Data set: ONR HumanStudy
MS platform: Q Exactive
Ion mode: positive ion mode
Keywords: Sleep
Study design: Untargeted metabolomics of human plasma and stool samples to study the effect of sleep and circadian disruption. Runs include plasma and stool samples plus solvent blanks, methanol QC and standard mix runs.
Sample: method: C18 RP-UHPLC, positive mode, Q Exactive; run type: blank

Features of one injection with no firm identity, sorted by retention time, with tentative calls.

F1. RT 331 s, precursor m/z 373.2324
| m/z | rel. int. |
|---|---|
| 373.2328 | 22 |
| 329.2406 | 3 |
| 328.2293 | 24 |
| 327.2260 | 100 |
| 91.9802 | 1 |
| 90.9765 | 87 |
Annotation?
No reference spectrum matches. Formula candidates: C20H38O2PS+ 0.34. Losses from the precursor: CH2O2 to 327.2260.

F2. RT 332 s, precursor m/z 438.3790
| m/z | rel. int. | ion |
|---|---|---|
| 421.3568 | 3 |  |
| 368.7459 | 1 |  |
| 366.1689 | 1 |  |
| 356.1879 | 2 |  |
| 325.2176 | 1 |  |
| 311.1552 | 2 |  |
| 240.1562 | 7 |  |
| 239.1484 | 64 | C10H23O6+ (C13H29N lost) |
| 239.1264 | 3 |  |
| 205.7884 | 1 |  |
| 195.1248 | 3 |  |
| 184.8902 | 2 |  |
| 179.9801 | 1 |  |
| 177.1120 | 9 |  |
| 156.8137 | 1 |  |
| 152.8042 | 1 |  |
| 151.0980 | 7 |  |
| 134.0907 | 5 |  |
| 133.0859 | 65 |  |
| 107.0710 | 2 |  |
| 95.0165 | 2 |  |
| 90.0636 | 2 |  |
| 89.0596 | 100 |  |
| 85.1016 | 3 |  |
| 71.0862 | 8 | C5H11+ |
| 69.0454 | 2 |  |
| 57.0702 | 9 | C4H9+ |
| 57.0681 | 2 |  |
Annotation?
C23H52NO6+; most likely C23H48O6 as [M+NH4]+. No structure assigned. Class: Organooxygen compounds. (p = 0.90).
Structure candidates for C23H48O6 [M+NH4]+, most likely first: 2-[2-[2-[2-(2-tridecoxyethoxy)ethoxy]ethoxy]ethoxy]ethanol, CCCCCCCCCCCCCOCCOCCOCCOCCOCCO, p=0.13 | CCCCCCCCCCCC(C)OCCOCCOCCOCCOCCO (in silico), p=0.08 | CCCCCCCC(CCCCC)OCCOCCOCCOCCOCCO, p=0.03 | not listed, p=0.76

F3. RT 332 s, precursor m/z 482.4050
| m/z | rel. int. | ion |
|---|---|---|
| 465.3823 | 4 |  |
| 447.3496 | 6 |  |
| 373.2383 | 9 |  |
| 361.1636 | 15 |  |
| 327.2321 | 8 |  |
| 313.7647 | 2 |  |
| 305.2462 | 3 |  |
| 284.1801 | 4 |  |
| 283.1742 | 37 | C12H27O7+ (C13H29N lost) |
| 266.7818 | 2 |  |
| 195.1247 | 2 |  |
| 177.1122 | 22 |  |
| 134.0904 | 3 |  |
| 133.0858 | 66 |  |
| 117.0912 | 2 |  |
| 111.1173 | 2 |  |
| 107.0710 | 4 |  |
| 90.9772 | 3 |  |
| 90.0637 | 7 |  |
| 89.0595 | 100 |  |
| 87.0446 | 3 |  |
| 85.1018 | 10 | C6H13+ |
| 83.0860 | 3 |  |
| 80.0581 | 2 |  |
| 73.0650 | 2 |  |
| 71.0857 | 13 | C5H11+ |
| 68.0950 | 1 |  |
| 63.0108 | 2 |  |
| 57.0702 | 13 | C4H9+ |
Annotation?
C25H56NO7+; most likely C25H52O7 as [M+NH4]+. No structure assigned. (p = 0.81).
Structure candidates for C25H52O7 [M+NH4]+, most likely first: CCCCCCCCCCCCCOCCOCCOCCOCCOCCOCCO, p=0.13 | CCCCCCCCCCCC(C)OCCOCCOCCOCCOCCOCCO (in silico), p=0.07 | not listed, p=0.80

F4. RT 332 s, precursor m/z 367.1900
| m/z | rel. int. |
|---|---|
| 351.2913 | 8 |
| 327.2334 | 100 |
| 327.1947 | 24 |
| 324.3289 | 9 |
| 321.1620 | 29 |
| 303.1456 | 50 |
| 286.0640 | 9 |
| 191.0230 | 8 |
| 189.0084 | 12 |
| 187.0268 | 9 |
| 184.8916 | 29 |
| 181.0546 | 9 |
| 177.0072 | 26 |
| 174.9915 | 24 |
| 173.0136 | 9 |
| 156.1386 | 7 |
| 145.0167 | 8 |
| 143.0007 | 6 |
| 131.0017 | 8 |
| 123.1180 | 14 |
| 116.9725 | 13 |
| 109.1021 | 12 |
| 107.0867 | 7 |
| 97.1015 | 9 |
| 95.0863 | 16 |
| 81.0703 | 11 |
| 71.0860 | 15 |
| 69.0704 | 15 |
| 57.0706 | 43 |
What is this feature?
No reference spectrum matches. Formula: undetermined.

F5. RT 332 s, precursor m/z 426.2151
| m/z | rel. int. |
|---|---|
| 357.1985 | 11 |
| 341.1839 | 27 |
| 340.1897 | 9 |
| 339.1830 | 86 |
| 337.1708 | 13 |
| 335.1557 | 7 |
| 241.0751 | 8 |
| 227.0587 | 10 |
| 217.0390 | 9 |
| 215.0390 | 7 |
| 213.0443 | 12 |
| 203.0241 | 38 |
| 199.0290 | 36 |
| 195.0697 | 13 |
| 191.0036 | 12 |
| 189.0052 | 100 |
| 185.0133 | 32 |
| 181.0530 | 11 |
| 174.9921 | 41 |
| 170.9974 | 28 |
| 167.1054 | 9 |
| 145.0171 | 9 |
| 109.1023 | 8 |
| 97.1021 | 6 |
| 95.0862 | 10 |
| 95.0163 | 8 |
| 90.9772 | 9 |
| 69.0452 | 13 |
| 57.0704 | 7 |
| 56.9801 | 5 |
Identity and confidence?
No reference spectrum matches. Formula candidates: C18H36NO8S+ 0.17.

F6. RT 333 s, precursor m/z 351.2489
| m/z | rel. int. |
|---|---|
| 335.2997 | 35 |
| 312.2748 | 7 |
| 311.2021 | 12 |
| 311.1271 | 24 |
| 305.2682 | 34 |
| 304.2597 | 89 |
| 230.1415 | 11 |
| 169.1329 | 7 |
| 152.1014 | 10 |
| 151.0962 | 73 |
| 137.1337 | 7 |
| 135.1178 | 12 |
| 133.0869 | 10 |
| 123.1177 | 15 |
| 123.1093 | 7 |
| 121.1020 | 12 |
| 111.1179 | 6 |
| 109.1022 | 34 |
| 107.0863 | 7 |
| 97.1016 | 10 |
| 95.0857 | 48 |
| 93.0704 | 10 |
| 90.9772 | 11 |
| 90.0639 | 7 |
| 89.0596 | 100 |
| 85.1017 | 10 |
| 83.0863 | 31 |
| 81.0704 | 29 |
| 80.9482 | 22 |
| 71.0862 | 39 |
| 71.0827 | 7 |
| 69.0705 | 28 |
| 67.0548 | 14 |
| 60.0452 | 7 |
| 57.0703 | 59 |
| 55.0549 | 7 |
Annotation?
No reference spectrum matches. Formula: undetermined.

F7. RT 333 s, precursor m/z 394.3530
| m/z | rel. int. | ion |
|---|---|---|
| 394.3515 | 21 | C21H48NO5+ precursor |
| 378.3292 | 6 |  |
| 377.3305 | 8 |  |
| 355.1926 | 5 |  |
| 350.2426 | 10 |  |
| 349.2345 | 80 |  |
| 349.1967 | 9 |  |
| 331.1829 | 8 |  |
| 329.8859 | 6 |  |
| 303.2333 | 24 |  |
| 235.8978 | 5 |  |
| 233.9023 | 7 |  |
| 206.1195 | 7 |  |
| 196.1284 | 6 |  |
| 195.1229 | 57 | C8H19O5+ (C13H29N lost) |
| 189.0072 | 7 |  |
| 184.0754 | 9 |  |
| 177.1141 | 6 |  |
| 174.9912 | 7 |  |
| 173.0129 | 4 |  |
| 158.9660 | 17 |  |
| 133.0861 | 45 |  |
| 116.9724 | 5 |  |
| 115.9649 | 7 |  |
| 111.1176 | 5 | C8H15+ |
| 109.1019 | 5 | C8H13+ |
| 107.0712 | 8 | C4H11O3+ |
| 90.9766 | 29 |  |
| 89.0596 | 100 |  |
| 85.1018 | 19 | C6H13+ |
| 85.0654 | 6 | C5H9O+ |
| 83.0860 | 10 | C6H11+ |
| 81.9498 | 5 |  |
| 71.0862 | 22 | C5H11+ |
| 69.0703 | 5 | C5H9+ |
| 57.0707 | 25 | C4H9+ |
Best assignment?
C21H48NO5+; most likely C21H44O5 as [M+NH4]+. No structure assigned. (p = 0.80).
Structure candidates for C21H44O5 [M+NH4]+, most likely first: 2-[2-[2-(2-tridecoxyethoxy)ethoxy]ethoxy]ethanol, CCCCCCCCCCCCCOCCOCCOCCOCCO, p=0.19 | not listed, p=0.81

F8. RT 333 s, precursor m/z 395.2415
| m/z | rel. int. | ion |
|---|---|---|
| 395.2401 | 100 | C20H36NaO6+ precursor |
| 379.3132 | 33 |  |
| 377.3321 | 4 |  |
| 355.1914 | 4 |  |
| 350.2431 | 10 |  |
| 349.2339 | 42 | C19H34NaO4+ (CH2O2 lost) |
| 349.1965 | 6 | C18H30NaO5+ (C2H6O lost) |
| 331.1815 | 9 |  |
| 303.2342 | 11 |  |
| 300.2924 | 2 |  |
| 287.2012 | 3 | C19H27O2+ (CH9NaO4 lost) |
| 235.8979 | 4 |  |
| 206.1203 | 4 |  |
| 198.1937 | 2 |  |
| 195.1251 | 14 |  |
| 189.0075 | 5 |  |
| 174.9921 | 4 |  |
| 173.0106 | 3 |  |
| 160.9913 | 2 |  |
| 158.9652 | 4 |  |
| 133.0868 | 10 | C6H13O3+ |
| 115.9643 | 4 |  |
| 107.0859 | 3 | C8H11+ |
| 93.9313 | 2 |  |
| 90.9767 | 18 |  |
| 89.0598 | 24 | C4H9O2+ |
| 85.1015 | 5 | C6H13+ |
| 85.0652 | 4 | C5H9O+ |
| 83.0860 | 4 | C6H11+ |
| 81.0705 | 3 | C6H9+ |
| 71.0859 | 4 | C5H11+ |
| 69.0705 | 3 | C5H9+ |
| 58.0657 | 2 |  |
| 57.0705 | 13 | C4H9+ |
What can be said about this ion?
Ion formula probably C20H36NaO6+. (p = 0.73)

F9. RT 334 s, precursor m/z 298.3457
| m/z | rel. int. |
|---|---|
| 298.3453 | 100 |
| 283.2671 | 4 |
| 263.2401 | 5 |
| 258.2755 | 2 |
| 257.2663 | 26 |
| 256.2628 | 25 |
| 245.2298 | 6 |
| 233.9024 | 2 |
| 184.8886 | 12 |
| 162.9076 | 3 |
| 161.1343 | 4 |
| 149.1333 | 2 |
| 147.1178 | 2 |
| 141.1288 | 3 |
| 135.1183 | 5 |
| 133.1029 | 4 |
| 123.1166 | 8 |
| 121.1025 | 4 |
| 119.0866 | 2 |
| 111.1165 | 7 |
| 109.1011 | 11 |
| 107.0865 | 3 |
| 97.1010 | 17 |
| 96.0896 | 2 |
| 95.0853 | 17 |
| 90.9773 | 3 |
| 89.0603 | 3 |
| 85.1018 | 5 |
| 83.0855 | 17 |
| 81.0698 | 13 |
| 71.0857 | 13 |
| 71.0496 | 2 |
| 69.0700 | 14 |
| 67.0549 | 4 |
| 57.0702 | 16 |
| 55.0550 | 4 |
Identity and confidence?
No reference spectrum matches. Formula: undetermined.

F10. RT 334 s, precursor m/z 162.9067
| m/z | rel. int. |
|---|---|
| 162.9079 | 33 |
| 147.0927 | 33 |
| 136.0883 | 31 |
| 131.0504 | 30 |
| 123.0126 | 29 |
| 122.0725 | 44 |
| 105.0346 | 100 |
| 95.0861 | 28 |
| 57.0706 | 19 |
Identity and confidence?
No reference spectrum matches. Formula: undetermined.

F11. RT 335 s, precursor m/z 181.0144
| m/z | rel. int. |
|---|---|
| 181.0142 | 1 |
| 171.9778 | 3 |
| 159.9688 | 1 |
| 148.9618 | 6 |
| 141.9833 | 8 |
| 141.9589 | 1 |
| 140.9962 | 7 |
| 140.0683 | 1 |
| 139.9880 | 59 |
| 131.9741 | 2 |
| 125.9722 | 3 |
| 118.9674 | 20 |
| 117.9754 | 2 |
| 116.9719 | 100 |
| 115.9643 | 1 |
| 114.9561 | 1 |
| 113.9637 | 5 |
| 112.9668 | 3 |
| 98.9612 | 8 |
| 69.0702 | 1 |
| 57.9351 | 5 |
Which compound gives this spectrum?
Reads as inorganic or metal-containing ion. (p = 0.80)

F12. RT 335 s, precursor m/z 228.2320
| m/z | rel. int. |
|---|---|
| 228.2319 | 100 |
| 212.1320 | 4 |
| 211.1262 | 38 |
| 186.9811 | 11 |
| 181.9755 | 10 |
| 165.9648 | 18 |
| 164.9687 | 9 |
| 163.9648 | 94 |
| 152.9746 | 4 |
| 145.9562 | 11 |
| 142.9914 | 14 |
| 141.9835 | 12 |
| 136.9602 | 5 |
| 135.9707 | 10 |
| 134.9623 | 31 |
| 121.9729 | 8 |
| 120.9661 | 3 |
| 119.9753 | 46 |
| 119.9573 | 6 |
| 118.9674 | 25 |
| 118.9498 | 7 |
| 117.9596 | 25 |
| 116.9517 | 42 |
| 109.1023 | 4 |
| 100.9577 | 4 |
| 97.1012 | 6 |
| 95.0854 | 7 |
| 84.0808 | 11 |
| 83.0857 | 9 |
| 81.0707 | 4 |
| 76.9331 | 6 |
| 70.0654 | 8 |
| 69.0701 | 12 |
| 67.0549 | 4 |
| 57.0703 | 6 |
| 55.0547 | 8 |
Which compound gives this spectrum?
C14H30NO+; most likely C14H29NO as [M+H]+. No structure assigned. Some main peaks are unassigned, so the spectrum may be mixed.

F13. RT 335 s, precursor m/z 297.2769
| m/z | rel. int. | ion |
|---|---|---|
| 263.2389 | 4 | C18H31O+ (CH6O lost) |
| 261.2583 | 3 |  |
| 257.2661 | 21 |  |
| 256.2630 | 100 |  |
| 256.2375 | 5 |  |
| 245.2294 | 5 |  |
| 233.9023 | 5 |  |
| 184.8889 | 20 |  |
| 163.1498 | 3 |  |
| 162.9083 | 3 |  |
| 149.1344 | 7 |  |
| 137.1327 | 8 | C10H17+ (C9H20O2 lost) |
| 135.1168 | 9 | C10H15+ (C9H22O2 lost) |
| 123.1171 | 12 | C9H15+ (C10H22O2 lost) |
| 121.1013 | 10 | C9H13+ (C10H24O2 lost) |
| 113.0969 | 3 |  |
| 111.1179 | 8 | C8H15+ (C11H22O2 lost) |
| 109.1024 | 22 | C8H13+ (C11H24O2 lost) |
| 107.0866 | 7 | C8H11+ (C11H26O2 lost) |
| 102.0922 | 5 |  |
| 99.0813 | 7 | C6H11O+ (C13H26O lost) |
| 97.1011 | 24 | C7H13+ |
| 95.0854 | 32 | C7H11+ |
| 93.0707 | 6 | C7H9+ |
| 90.9770 | 3 |  |
| 88.0766 | 6 |  |
| 85.1013 | 11 | C6H13+ |
| 85.0655 | 8 | C5H9O+ |
| 83.0856 | 24 | C6H11+ |
| 81.0700 | 26 | C6H9+ |
| 71.0857 | 21 | C5H11+ |
| 69.0701 | 27 | C5H9+ |
| 67.0550 | 7 | C5H7+ |
| 57.0703 | 29 | C4H9+ |
| 57.0339 | 10 | C3H5O+ |
| 55.0546 | 14 | C4H7+ |
What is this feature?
C19H37O2+; most likely C19H36O2 as [M+H]+. No structure assigned. (p = 0.81)

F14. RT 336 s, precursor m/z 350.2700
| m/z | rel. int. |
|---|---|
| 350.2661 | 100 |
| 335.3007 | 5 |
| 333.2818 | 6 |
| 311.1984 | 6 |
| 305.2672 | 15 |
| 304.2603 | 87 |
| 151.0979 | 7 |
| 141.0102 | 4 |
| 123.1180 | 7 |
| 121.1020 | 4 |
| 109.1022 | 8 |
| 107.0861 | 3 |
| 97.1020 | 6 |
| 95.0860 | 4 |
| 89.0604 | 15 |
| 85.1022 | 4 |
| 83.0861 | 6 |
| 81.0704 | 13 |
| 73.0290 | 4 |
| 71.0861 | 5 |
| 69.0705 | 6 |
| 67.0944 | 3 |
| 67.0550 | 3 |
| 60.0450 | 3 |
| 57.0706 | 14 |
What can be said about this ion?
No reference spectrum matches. Formula: undetermined.

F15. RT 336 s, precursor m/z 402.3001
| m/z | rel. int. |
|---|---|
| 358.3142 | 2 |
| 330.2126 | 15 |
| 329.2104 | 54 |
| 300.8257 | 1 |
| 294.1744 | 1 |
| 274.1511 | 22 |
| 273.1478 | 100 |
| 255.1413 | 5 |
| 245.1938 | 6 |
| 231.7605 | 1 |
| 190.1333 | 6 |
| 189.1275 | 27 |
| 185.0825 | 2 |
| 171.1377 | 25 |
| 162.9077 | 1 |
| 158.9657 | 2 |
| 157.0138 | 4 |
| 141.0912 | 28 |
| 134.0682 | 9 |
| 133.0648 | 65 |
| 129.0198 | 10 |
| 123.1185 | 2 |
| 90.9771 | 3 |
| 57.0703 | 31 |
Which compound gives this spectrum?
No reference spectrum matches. Formula candidates: C25H40NO3+ 0.79. If right, neutral C25H39NO3, [M+H]+. Under C25H40NO3+: fragment formulas: 329.2104 C21H29O3+, 273.1478 C17H21O3+, 189.1275 C13H17O+, 171.1377 C10H19O2+, 141.0912 C8H13O2+, 133.0648 C9H9O+, 57.0703 C4H9+.
